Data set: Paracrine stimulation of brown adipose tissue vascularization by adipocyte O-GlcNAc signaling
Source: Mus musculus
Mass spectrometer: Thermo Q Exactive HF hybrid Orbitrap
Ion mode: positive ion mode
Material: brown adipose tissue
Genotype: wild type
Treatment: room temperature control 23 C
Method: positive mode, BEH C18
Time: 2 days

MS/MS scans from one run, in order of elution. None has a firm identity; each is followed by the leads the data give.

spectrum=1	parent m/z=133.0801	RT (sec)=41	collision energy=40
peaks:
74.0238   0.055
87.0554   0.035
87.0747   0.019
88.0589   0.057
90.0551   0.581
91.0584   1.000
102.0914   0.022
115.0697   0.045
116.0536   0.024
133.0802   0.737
The ion is C4H10N3O2+. The selected precursor is its M+1 isotope peak.

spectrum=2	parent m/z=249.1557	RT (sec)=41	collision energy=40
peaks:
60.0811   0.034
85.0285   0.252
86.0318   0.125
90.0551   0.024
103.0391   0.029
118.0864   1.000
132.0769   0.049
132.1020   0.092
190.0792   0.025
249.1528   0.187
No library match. Formula candidates: C9H21N4O4+ (79% of fragment height). Top candidate: [M+H]+ of C9H20N4O4. If C9H21N4O4+: fragment formulas: 132.1020 C6H14NO2+, 132.0769 C4H10N3O2+, 118.0864 C5H12NO2+, 85.0285 C4H5O2+.

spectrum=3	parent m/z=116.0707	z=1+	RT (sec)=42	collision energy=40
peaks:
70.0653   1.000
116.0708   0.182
Likely Proline, O=C(O)C1CCCN1 (C5H9NO2, [M+H]+). Class: Carboxylic acids and derivatives. A better scan would help confirm this.
Peak formulas, by exact mass: 70.0653: C4H8N+ pyrrolinium (proline/pyrrolidine immonium) | 116.0708: C5H10NO2+ precursor
Structure candidates for C5H9NO2 [M+H]+, most likely first: Proline, O=C(O)C1CCCN1, p=73% | something else, p=27%

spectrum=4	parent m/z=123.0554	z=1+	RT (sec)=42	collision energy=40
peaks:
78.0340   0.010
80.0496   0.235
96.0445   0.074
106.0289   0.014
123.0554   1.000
Likely Nicotinamide, NC(=O)c1cccnc1 (C6H6N2O, [M+H]+). Class: Pyridines and derivatives.
Peak formulas, by exact mass: 78.0340: C5H4N+ | 80.0496: C5H6N+ | 96.0445: C5H6NO+ | 106.0289: C6H4NO+ | 123.0554: C6H7N2O+ precursor
Structure candidates for C6H6N2O [M+H]+, most likely first: Nicotinamide, NC(=O)c1cccnc1, p=90% | something else, p=10%

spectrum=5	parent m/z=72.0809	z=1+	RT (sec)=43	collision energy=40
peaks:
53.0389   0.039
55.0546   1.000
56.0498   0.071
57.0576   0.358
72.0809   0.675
C4H10N+; most likely C4H9N as [M+H]+. No structure assigned.
Peak formulas, by exact mass: 55.0546: C4H7+ | 56.0498: C3H6N+ | 72.0809: C4H10N+ precursor
Structure candidates, most likely first: Pyrrolidine, C1CCNC1 as [M+H]+, p=42% | 1-amino-2-methylpropan-2-ol, CC(C)(O)CN as [M+H-H2O]+, p=5% | something else, p=53%

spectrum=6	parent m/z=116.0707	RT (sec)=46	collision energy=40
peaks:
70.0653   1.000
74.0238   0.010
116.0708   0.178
Likely Proline, O=C(O)C1CCCN1 (C5H9NO2, [M+H]+). Class: Carboxylic acids and derivatives.
Peak formulas, by exact mass: 70.0653: C4H8N+ pyrrolinium (proline/pyrrolidine immonium) | 116.0708: C5H10NO2+ precursor
Structure candidates for C5H9NO2 [M+H]+, most likely first: Proline, O=C(O)C1CCCN1, p=78% | something else, p=22%

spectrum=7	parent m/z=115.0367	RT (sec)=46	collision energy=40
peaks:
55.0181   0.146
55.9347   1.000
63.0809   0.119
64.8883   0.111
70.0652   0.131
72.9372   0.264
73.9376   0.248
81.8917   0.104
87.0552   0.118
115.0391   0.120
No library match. No confident formula.

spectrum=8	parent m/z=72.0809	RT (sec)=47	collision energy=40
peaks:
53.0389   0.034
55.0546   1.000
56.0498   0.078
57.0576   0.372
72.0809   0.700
C4H10N+; most likely C4H9N as [M+H]+. No structure assigned.
Peak formulas, by exact mass: 55.0546: C4H7+ | 56.0498: C3H6N+ | 72.0809: C4H10N+ precursor
Structure candidates, most likely first: Pyrrolidine, C1CCNC1 as [M+H]+, p=42% | 1-amino-2-methylpropan-2-ol, CC(C)(O)CN as [M+H-H2O]+, p=5% | something else, p=53%

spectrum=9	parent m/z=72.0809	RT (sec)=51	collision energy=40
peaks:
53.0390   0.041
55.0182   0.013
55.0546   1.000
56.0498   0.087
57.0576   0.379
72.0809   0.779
C4H10N+; most likely C4H9N as [M+H]+. No structure assigned.
Peak formulas, by exact mass: 55.0546: C4H7+ | 56.0498: C3H6N+ | 72.0809: C4H10N+ precursor
Structure candidates, most likely first: Pyrrolidine, C1CCNC1 as [M+H]+, p=42% | 1-amino-2-methylpropan-2-ol, CC(C)(O)CN as [M+H-H2O]+, p=5% | something else, p=53%

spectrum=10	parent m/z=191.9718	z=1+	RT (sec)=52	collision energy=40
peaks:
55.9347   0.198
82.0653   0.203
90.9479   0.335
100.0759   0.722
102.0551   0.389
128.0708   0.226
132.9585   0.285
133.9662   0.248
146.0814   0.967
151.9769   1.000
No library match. No confident formula.

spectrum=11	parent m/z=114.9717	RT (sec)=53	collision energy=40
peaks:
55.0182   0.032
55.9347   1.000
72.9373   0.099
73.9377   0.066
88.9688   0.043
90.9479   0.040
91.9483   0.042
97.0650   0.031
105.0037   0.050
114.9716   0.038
Likely inorganic or metal-containing ion.

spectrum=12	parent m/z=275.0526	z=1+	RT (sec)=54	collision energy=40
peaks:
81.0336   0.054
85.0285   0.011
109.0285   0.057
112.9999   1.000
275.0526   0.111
[M+H]+ of C7H15O9P; best candidate, uncertain: COP(=O)(O)OC1C(O)C(O)C(O)C(O)C1O.
Peak formulas, by exact mass: 81.0336: C5H5O+ | 109.0285: C6H5O2+ | 112.9999: CH6O4P+ | 275.0526: C7H16O9P+ precursor
Structure candidates for C7H15O9P [M+H]+, most likely first: COP(=O)(O)OC1C(O)C(O)C(O)C(O)C1O, p=66% | something else, p=34%

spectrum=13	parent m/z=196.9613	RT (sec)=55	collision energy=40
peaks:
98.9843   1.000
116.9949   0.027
Likely inorganic or metal-containing ion.

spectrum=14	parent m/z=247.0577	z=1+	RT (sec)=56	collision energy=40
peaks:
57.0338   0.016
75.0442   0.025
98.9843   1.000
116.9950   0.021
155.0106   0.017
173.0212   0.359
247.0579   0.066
Likely glycero-3-phospho-(1'-glycerol), O=P(O)(OCC(O)CO)OCC(O)CO (C6H15O8P, [M+H]+).
Peak formulas, by exact mass: 98.9843: H4O4P+ | 173.0212: C3H10O6P+ | 247.0579: C6H16O8P+ precursor
Structure candidates for C6H15O8P [M+H]+, most likely first: glycero-3-phospho-(1'-glycerol), O=P(O)(OCC(O)CO)OCC(O)CO, p=72% | O=P(O)(OCC(O)CO)OC(CO)CO, p=4% | something else, p=24%

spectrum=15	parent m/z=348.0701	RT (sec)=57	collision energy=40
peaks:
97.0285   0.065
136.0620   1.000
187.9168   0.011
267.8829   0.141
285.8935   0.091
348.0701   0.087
C10H15N5O7P+; most likely C10H14N5O7P as [M+H]+. No structure assigned.
Peak formulas, by exact mass: 97.0285: C5H5O2+ | 136.0620: C5H6N5+ | 348.0701: C10H15N5O7P+ precursor
Structure candidates, most likely first: adenosine 5'-monophosphate, Nc1ncnc2c1ncn2C1OC(COP(=O)(O)O)C(O)C1O as [M+H]+, p=44% | 2'-Adenylic acid, Nc1ncnc2c1ncn2C1OC(CO)C(O)C1OP(=O)(O)O as [M+H]+, p=9% | Alpha-adenosine monophosphate, Nc1ncnc2ncn(C3OC(COP(=O)(O)O)C(O)C3O)c12 as [M+H]+, p=4% | 3'-AMP, Nc1ncnc2c1ncn2C1OC(CO)C(OP(=O)(O)O)C1O as [M+H]+, p=3% | Nc1ncnc2c1ncn2C1OC(CO)C(O[P+](O)(O)O)C1O as [M]+, p=3% | something else, p=37%
